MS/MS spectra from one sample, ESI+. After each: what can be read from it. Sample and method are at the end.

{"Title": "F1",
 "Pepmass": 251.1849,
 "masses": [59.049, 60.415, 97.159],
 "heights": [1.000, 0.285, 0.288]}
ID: Composition C12H27O5+; not identified further. A better scan would help confirm this. Observed at 84 s. Collision energy 50.
Assigned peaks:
59.049 C3H7O+
Candidates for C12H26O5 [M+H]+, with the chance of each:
Tetrapropylene glycol, CC(O)COC(C)COC(C)COC(C)CO 30%
not listed 70%

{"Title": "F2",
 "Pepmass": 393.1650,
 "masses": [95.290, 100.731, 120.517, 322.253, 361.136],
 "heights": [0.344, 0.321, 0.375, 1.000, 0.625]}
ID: Tentative composition C19H25N2O7+. A better scan would help confirm this. Some main peaks are unassigned, so the spectrum may be mixed. Observed at 84 s. Collision energy 50.

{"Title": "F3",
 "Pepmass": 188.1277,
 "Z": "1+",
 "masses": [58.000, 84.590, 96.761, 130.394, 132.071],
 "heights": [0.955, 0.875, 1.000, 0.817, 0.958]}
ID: Tentative composition C9H18NO3+. A better scan would help confirm this. Some main peaks are unassigned, so the spectrum may be mixed. Observed at 85 s. Collision energy 50.

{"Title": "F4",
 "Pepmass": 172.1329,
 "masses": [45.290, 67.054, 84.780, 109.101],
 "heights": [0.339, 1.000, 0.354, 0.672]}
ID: Composition C9H18NO2+; not identified further. Observed at 85 s. Collision energy 50.
Assigned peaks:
67.054 C5H7+
109.101 C8H13+ (CH5NO2 lost)

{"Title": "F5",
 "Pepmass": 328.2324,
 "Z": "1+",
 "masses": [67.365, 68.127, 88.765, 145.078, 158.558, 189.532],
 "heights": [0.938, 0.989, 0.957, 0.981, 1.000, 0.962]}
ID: Composition C14H34NO7+; not identified further. A better scan would help confirm this. Some main peaks are unassigned, so the spectrum may be mixed. Observed at 85 s. Collision energy 50.

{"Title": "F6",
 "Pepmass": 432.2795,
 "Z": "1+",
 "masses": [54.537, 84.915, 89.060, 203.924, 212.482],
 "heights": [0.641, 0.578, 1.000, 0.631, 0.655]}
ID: Composition C18H42NO10+; not identified further. A better scan would help confirm this. Some main peaks are unassigned, so the spectrum may be mixed. Observed at 85 s. Collision energy 50.

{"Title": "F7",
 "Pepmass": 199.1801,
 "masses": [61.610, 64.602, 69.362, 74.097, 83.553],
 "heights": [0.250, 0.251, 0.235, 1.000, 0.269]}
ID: Composition C11H23N2O+; not identified further. A better scan would help confirm this. Observed at 85 s. Collision energy 50.

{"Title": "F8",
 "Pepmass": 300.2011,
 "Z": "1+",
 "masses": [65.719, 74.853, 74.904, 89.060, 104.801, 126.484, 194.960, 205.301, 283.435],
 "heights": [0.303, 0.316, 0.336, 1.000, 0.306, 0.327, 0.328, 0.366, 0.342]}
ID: Composition C12H30NO7+; not identified further. A better scan would help confirm this. Some main peaks are unassigned, so the spectrum may be mixed. Observed at 86 s. Collision energy 50.

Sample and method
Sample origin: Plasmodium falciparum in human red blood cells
Instrument: Thermo Orbitrap Exploris 240
Sample: time: 12 h; treatment: vehicle (DMSO); health: infected; material: red blood cells; strain: PfD7-GFP; chromatography: HILIC; Atlantis Premier BEH Z-HILIC (100 x 2.1mm, 1.7um)
Data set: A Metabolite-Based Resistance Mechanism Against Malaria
